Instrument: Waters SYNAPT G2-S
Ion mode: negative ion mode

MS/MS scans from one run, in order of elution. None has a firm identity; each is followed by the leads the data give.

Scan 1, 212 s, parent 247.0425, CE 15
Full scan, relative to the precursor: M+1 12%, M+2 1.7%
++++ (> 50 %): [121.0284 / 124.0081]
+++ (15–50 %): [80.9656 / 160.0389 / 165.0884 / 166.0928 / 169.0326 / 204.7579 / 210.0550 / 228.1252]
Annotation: No confident formula. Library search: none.

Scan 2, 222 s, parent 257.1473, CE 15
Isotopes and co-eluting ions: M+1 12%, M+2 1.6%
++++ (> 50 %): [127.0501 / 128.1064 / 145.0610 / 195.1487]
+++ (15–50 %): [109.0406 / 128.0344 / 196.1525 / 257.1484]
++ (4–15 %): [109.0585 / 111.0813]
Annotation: Mass differences fit C5H7NO3 to 128.1064. No confident formula. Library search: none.

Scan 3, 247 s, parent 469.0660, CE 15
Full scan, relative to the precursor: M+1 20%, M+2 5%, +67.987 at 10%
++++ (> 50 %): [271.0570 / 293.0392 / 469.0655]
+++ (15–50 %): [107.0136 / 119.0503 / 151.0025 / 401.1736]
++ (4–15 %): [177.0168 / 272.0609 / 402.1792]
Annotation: Ranked ion formulas (unconfirmed): C17H17N4O10S- (score 0.19, explains 82%). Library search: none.

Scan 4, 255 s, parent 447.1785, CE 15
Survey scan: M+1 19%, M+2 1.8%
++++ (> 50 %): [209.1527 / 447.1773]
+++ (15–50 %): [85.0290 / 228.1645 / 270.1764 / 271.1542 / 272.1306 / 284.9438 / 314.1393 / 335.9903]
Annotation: Ranked ion formulas (unconfirmed): C22H27N2O8- (score 0.29, explains 68%). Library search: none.

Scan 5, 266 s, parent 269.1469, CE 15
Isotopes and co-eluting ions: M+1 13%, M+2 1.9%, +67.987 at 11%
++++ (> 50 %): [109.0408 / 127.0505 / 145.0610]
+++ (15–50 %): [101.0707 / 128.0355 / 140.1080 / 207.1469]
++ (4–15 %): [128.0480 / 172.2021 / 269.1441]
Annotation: No confident formula. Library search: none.

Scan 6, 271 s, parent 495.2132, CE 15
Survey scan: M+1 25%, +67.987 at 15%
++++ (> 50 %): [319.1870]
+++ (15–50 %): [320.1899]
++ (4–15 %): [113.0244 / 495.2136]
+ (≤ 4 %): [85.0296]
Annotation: Ranked ion formulas (unconfirmed): C27H31N2O7- (score 0.18, explains 100%). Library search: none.

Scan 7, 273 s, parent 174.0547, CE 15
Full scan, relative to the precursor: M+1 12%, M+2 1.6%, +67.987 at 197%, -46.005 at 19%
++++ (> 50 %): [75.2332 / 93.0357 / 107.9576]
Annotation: Best ion formula, uncertain: C10H8NO2-. This scan alone may not settle the call. Much of the strong signal is not assigned to this ion.

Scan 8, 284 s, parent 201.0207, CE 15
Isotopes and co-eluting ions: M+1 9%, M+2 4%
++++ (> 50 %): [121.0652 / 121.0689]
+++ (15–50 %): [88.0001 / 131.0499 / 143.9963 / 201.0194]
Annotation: Ion formula C8H9O4S-; adduct and structure open. This scan alone may not settle the call.

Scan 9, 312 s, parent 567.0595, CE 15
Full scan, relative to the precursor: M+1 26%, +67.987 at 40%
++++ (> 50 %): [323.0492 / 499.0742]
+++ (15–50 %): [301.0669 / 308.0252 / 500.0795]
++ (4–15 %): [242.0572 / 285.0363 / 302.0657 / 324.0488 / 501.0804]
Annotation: Ranked ion formulas (unconfirmed): C15H25N2O17P2- (score 0.22, explains 100%). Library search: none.

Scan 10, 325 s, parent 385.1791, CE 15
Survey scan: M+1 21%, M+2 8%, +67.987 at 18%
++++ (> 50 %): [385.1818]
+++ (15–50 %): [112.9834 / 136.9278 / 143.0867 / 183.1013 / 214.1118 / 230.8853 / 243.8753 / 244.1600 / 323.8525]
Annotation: Mass differences fit C2H8NO4P to 244.1600. No confident formula. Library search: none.

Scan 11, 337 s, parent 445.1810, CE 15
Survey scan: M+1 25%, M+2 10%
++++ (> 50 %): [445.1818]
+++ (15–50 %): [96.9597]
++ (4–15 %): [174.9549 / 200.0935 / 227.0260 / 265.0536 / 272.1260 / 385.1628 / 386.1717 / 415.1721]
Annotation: Mass differences fit CH2O to 415.1721, C2H4O2 to 385.1628. No confident formula. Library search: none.

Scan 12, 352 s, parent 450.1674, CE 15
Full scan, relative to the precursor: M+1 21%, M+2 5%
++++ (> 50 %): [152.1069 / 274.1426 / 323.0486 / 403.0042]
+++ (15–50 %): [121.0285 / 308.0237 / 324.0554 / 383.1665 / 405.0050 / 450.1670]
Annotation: No confident formula. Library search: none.

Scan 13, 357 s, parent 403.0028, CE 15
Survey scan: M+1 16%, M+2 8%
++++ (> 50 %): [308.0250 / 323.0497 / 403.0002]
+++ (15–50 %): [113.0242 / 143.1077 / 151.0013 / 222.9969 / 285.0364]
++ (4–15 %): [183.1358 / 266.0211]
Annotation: No confident formula. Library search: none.

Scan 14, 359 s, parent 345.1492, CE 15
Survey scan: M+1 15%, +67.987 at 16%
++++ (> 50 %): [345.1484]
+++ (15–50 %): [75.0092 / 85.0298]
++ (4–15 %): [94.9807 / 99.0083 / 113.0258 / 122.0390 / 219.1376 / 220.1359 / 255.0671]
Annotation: No confident formula. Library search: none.

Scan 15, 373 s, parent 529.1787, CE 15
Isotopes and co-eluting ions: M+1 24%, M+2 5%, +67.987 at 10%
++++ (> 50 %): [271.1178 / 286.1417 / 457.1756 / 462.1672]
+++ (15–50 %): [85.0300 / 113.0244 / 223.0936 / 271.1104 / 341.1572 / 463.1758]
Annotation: No confident formula. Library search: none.

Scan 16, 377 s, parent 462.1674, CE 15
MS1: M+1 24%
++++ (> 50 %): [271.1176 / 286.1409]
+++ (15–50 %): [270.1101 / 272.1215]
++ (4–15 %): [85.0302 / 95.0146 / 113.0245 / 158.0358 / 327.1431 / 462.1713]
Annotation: No confident formula. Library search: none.

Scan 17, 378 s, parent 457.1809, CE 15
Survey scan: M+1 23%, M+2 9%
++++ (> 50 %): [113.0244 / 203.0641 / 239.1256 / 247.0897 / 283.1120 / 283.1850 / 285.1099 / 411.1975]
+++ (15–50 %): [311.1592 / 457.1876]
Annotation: No confident formula. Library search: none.

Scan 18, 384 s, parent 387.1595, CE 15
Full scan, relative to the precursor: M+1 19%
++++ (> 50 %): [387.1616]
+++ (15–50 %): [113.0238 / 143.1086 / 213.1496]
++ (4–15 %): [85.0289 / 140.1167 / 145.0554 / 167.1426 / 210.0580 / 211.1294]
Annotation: Mass differences fit C6H8O6 to 211.1294. No confident formula. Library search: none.

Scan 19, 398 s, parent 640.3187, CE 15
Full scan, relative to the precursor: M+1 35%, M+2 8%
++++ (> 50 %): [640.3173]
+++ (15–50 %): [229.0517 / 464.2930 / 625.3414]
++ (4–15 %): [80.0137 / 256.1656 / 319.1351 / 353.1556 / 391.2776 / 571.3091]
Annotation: No confident formula. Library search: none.

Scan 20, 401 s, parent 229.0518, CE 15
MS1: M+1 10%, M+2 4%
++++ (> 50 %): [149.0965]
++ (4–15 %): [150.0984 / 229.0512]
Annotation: C10H13O4S-; most likely C10H14O4S as [M-H]-. No structure assigned. Class: Organic sulfuric acids and derivatives. This scan alone may not settle the call. (p = 0.92).
Structure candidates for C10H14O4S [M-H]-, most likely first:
thymol sulfate, Cc1ccc(C(C)C)c(OS(=O)(=O)O)c1 9%
(2-methyl-5-propan-2-ylphenyl) hydrogen sulfate, Cc1ccc(C(C)C)cc1OS(=O)(=O)O 8%
other 83%
Peaks:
149.0965 C10H13O- (SO3 lost)

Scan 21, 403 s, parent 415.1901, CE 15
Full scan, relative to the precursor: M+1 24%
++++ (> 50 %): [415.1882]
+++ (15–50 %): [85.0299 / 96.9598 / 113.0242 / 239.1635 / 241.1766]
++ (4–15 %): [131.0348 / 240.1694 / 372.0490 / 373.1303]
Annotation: No confident formula. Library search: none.

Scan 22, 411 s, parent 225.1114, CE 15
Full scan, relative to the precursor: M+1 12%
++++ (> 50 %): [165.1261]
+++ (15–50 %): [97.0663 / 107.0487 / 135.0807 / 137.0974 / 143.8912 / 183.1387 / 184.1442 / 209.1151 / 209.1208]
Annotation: Ion formula C12H17O4-; adduct and structure open. This scan alone may not settle the call. Much of the strong signal is not assigned to this ion.

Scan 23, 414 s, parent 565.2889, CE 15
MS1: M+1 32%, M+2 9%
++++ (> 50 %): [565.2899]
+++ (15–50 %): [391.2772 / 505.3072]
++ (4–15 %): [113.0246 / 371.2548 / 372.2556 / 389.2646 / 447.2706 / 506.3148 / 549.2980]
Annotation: Ranked ion formulas (unconfirmed): C32H41N2O7- (score 0.32, explains 86%); C27H41N4O9- (score 0.15, explains 90%). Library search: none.

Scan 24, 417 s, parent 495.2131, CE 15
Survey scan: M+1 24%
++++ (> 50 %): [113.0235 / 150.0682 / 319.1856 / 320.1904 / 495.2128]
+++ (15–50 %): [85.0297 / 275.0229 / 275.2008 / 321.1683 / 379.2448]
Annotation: No confident formula. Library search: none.

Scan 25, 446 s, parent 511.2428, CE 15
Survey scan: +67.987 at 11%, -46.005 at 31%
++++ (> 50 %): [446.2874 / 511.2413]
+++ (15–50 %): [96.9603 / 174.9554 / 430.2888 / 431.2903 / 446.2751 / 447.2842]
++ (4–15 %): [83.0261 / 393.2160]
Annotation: No confident formula. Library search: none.

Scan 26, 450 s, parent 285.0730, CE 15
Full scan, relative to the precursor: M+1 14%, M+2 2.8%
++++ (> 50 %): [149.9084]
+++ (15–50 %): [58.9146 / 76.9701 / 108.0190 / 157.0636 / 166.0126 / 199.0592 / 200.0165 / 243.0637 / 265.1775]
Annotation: Mass differences fit C2H2O to 243.0637. No confident formula. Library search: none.

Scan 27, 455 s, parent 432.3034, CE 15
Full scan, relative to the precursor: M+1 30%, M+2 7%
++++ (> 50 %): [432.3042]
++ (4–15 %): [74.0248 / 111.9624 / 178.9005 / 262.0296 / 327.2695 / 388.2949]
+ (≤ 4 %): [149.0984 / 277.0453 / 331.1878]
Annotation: No confident formula. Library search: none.

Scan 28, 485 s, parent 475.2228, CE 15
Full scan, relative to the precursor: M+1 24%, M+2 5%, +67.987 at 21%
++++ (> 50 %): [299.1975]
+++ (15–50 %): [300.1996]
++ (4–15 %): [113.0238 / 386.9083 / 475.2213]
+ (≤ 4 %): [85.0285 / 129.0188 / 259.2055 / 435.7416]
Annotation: Ranked ion formulas (unconfirmed): C21H36N2O8P- (score 0.09, explains 66%). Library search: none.
